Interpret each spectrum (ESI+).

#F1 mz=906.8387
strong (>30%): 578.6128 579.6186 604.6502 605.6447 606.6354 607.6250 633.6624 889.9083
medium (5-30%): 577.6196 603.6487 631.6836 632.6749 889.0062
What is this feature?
Best ion formula, uncertain: C57H110NO6+. The selected precursor is its M+2 isotope peak. It comes off at 71.8 min.

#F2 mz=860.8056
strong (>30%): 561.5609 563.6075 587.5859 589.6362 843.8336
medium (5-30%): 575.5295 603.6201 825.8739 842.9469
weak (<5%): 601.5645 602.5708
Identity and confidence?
Best ion formula, uncertain: C55H106NO5+. This scan alone may not settle the call. It comes off at 71.8 min.

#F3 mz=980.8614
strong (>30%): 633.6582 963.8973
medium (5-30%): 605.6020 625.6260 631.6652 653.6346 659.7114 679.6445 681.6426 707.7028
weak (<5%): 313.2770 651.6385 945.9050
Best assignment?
Best ion formula, uncertain: C63H114NO6+. This scan alone may not settle the call. It comes off at 71.8 min.

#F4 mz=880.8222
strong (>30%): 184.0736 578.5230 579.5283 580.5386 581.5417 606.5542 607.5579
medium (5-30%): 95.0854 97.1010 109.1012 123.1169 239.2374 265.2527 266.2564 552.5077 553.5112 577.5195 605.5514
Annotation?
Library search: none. No confident formula. Small ions: 123.1169 C9H15+, 109.1012 C8H13+, 97.1010 C7H13+, 95.0854 C7H11+. It comes off at 71.8 min.

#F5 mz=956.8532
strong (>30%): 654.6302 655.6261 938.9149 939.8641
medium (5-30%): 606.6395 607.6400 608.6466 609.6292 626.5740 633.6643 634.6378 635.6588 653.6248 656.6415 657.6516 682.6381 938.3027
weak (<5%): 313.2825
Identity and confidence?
Best ion formula, uncertain: C61H112NO6+. The selected precursor is its M+2 isotope peak. It comes off at 71.8 min.

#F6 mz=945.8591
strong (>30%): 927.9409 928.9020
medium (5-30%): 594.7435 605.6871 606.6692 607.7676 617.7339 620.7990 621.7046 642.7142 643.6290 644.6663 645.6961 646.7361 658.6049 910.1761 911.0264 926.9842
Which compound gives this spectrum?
Best ion formula, uncertain: C59H113N2O6+. This ion alone may not settle the call. It comes off at 71.8 min.

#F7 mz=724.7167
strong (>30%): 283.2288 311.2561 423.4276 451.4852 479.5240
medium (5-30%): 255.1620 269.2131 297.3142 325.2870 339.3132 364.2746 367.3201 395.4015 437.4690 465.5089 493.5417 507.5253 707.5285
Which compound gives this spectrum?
Best ion formula, uncertain: C46H94NO4+. This scan alone may not settle the call. It comes off at 71.9 min.

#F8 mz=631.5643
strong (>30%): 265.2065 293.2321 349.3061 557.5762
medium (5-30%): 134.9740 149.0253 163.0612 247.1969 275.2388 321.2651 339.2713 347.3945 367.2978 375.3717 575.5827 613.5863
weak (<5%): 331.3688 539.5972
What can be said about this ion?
Ion formula C41H75O4+; adduct and structure open. This scan alone may not settle the call. It comes off at 71.9 min.

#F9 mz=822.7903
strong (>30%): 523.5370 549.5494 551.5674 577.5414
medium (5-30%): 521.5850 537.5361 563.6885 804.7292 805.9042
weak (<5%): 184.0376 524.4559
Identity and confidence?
Best ion formula, uncertain: C52H104NO5+. Estimated probability 0.66. It comes off at 72.1 min.

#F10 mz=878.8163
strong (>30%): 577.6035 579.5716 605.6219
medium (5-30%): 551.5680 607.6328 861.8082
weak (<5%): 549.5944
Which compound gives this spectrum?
Best ion formula, uncertain: C55H108NO6+. Estimated probability 0.84. It comes off at 72.1 min.
Peak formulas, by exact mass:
- 605.6219 C41H81O2+
- 579.5716 C38H75O3+

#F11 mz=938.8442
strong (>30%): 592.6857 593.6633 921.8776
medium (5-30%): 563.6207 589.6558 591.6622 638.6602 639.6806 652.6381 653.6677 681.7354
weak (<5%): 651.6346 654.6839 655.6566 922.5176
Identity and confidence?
Best ion formula, uncertain: C61H110NO5+. The selected precursor is its M+2 isotope peak. It comes off at 72.1 min.

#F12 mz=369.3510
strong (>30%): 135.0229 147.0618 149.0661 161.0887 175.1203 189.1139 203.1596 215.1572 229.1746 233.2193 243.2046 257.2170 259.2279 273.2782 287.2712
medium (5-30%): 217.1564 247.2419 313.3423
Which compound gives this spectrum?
Ion formula C27H45+; adduct and structure open. This scan alone may not settle the call. Much of the strong signal is not assigned to this ion. It comes off at 72.1 min.

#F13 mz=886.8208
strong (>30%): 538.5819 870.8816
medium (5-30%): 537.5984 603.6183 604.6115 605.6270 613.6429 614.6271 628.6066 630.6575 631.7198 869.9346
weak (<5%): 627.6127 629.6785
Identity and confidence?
Best ion formula, uncertain: C57H108NO5+. This scan alone may not settle the call. It comes off at 72.1 min.

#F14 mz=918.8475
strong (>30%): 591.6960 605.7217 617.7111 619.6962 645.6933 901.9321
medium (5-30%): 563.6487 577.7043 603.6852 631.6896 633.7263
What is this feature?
Best ion formula, uncertain: C58H112NO6+. It comes off at 72.2 min.

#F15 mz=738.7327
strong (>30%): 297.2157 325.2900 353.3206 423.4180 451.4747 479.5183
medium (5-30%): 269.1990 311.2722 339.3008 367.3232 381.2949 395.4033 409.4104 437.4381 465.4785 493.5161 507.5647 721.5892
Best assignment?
Best ion formula, uncertain: C47H96NO4+. Estimated probability 0.65. It comes off at 72.2 min.
Peak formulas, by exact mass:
- 479.5183 C33H67O+
- 353.3206 C26H41+
- 325.2900 C24H37+

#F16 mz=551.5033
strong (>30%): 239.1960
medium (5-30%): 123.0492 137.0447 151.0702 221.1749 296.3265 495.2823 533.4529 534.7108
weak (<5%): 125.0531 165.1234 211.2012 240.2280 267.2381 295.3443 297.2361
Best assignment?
Best ion formula, uncertain: C35H67O4+. This scan alone may not settle the call. It comes off at 72.2 min.

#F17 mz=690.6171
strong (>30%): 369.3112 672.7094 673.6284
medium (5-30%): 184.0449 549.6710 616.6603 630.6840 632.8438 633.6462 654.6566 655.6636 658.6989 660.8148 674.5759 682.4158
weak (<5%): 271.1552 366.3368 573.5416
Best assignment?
Best ion formula, uncertain: C47H80NO2+. This scan alone may not settle the call. It comes off at 72.2 min.

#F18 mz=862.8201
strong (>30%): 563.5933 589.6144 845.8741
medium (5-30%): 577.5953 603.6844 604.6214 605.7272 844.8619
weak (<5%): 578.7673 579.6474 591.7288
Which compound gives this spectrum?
Best ion formula, uncertain: C55H108NO5+. This scan alone may not settle the call. It comes off at 72.2 min.

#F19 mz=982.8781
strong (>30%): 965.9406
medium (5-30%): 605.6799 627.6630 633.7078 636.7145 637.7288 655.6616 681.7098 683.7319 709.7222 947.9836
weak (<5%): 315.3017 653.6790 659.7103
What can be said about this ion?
Best ion formula, uncertain: C63H116NO6+. Much of the strong signal is not assigned to this ion. It comes off at 72.2 min.

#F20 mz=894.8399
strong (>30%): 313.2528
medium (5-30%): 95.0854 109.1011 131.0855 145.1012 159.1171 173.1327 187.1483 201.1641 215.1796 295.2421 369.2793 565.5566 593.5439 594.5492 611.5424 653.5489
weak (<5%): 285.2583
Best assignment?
Best ion formula, uncertain: C56H110NO6+. It comes off at 72.3 min.

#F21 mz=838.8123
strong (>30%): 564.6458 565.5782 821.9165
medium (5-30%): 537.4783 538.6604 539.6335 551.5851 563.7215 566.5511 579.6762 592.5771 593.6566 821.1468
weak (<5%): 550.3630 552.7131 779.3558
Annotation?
Best ion formula, uncertain: C53H106NO5+. The selected precursor is its M+2 isotope peak. It comes off at 72.3 min.

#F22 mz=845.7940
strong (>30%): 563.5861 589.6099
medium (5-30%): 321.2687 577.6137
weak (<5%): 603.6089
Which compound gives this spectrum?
Best ion formula, uncertain: C55H105O5+. This scan alone may not settle the call. It comes off at 72.3 min.

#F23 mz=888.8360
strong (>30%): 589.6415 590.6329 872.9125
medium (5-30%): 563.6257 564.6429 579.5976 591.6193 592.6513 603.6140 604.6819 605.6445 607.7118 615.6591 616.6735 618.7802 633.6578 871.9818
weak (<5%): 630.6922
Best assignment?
Best ion formula, uncertain: C57H110NO5+. This scan alone may not settle the call. It comes off at 72.4 min.

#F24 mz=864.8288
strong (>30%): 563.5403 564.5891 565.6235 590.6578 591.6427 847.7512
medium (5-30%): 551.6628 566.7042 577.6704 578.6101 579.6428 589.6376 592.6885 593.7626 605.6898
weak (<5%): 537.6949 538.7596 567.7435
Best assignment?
Best ion formula, uncertain: C55H108NO5+. The selected precursor is its M+2 isotope peak. It comes off at 72.4 min.

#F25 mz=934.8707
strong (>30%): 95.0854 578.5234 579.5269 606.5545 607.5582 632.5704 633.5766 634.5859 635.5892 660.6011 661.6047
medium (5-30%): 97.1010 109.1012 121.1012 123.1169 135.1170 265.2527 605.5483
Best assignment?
Ion formula C59H114NO6+; adduct and structure open. The selected precursor is its M+2 isotope peak. It comes off at 72.5 min.

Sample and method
Source: Homo sapiens
Mass spectrometer: LTQ Orbitrap Velos
Time: 3 hours
Treatment: MERS-CoV delta4b mutant infection
Material: Calu-3 2B4 cells
Method: lipidomics, positive mode
Study: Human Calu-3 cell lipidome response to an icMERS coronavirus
